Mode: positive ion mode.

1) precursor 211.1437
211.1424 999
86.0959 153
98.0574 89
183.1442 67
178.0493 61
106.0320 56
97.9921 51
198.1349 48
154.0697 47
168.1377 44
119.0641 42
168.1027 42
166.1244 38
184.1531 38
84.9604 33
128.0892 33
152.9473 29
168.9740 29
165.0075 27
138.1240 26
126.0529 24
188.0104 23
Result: Likely formula C11H18N2O2 ([M+H]+, ion C11H19N2O2+). Observed at 304 s.

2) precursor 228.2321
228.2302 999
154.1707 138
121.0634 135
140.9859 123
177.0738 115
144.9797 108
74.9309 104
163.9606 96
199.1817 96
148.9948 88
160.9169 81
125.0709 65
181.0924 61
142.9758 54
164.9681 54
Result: Best ion formula, uncertain: C14H30NO+. Observed at 317 s.

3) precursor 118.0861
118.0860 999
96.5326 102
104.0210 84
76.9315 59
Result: Composition C5H12NO2+; not identified further. Observed at 322 s.

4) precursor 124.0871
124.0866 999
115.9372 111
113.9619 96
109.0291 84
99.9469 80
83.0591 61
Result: Composition C6H10N3+; not identified further. This scan alone may not settle the call. Observed at 362 s.

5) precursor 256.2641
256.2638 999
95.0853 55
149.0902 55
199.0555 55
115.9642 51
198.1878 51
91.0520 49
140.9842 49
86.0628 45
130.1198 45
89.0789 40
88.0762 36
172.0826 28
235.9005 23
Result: Best ion formula, uncertain: C16H34NO+. This scan alone may not settle the call. Observed at 368 s.

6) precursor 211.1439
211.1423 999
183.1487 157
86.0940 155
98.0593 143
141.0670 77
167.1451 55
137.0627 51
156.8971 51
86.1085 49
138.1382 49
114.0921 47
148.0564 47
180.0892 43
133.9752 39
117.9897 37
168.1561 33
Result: Best ion formula, uncertain: C11H19N2O2+. Observed at 384 s.

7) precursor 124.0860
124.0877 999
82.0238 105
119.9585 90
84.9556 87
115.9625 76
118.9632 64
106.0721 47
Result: Composition C6H10N3+; not identified further. This scan alone may not settle the call. Observed at 394 s.

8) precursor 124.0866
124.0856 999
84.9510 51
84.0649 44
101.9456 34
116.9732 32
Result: Best ion formula, uncertain: C6H10N3+. Observed at 438 s.

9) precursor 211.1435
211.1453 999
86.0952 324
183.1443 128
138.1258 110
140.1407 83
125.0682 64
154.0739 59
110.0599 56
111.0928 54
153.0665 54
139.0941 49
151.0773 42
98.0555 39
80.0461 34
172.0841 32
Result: Likely formula C11H18N2O2 ([M+H]+, ion C11H19N2O2+). Observed at 447 s.

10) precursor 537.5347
282.2802 999 C18H36NO+
299.3062 798 C18H39N2O+
537.5355 513 C34H69N2O2+ precursor
281.2945 340 C18H37N2+
283.2847 239
300.3108 182
Result: [M+H]+ of C34H68N2O2; a weak lead is N-[2-(hexadecanoylamino)ethyl]hexadecanamide, CCCCCCCCCCCCCCCC(=O)NCCNC(=O)CCCCCCCCCCCCCCC or something close to it. Class: Fatty Acyls. (p = 0.67). Observed at 451 s.
Candidates for C34H68N2O2 [M+H]+, with the chance of each: 0.67 N-[2-(hexadecanoylamino)ethyl]hexadecanamide, CCCCCCCCCCCCCCCC(=O)NCCNC(=O)CCCCCCCCCCCCCCC; 0.33 not listed

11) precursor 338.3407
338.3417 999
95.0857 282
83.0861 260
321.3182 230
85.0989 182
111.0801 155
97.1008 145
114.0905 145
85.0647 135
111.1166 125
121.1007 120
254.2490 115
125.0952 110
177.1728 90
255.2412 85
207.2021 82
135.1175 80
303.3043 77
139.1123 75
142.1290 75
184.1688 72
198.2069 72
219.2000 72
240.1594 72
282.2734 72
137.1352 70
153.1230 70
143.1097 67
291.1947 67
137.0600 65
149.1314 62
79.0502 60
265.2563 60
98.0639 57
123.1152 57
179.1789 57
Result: A weak lead: FA 22:1 amide, C22H43NO, [M+H]+. Observed at 465 s.

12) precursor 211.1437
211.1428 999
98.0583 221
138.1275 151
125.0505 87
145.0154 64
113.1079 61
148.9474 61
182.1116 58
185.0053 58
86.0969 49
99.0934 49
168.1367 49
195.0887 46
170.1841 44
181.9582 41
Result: Likely formula C11H18N2O2 ([M+H]+, ion C11H19N2O2+). Observed at 480 s.

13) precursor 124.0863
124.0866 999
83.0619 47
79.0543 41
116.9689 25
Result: Best ion formula, uncertain: C6H10N3+. Observed at 481 s.

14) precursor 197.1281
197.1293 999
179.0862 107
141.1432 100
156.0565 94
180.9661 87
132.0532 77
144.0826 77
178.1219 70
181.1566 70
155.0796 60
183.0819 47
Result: Best ion formula, uncertain: C10H17N2O2+. This scan alone may not settle the call. Observed at 504 s.

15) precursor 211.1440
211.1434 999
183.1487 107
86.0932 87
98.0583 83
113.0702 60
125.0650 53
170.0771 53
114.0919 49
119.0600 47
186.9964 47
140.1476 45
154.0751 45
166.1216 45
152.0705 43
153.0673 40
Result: [M+H]+ of C11H18N2O2; a weak lead is Cyclo(proline-leucine), CC(C)CC1NC(=O)C2CCCN2C1=O or something close to it. Observed at 510 s.

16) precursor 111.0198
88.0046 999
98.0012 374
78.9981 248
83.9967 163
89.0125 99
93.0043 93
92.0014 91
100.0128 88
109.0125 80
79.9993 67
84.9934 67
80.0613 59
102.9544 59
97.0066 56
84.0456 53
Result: Best ion formula, uncertain: C2H8O3P+. This scan alone may not settle the call. Some main peaks are unassigned, so the spectrum may be mixed. Observed at 514 s.

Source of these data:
Study organism: Homo sapiens
Instrument: maXis
Material: culture supernatant
Strain: Escherichia coli MS 115-1
Method: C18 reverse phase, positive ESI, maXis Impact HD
Extract: SPE, 100% methanol elution
Setting: aerobic
Medium: reinforced clostridial medium
Project: HMP cultures full set
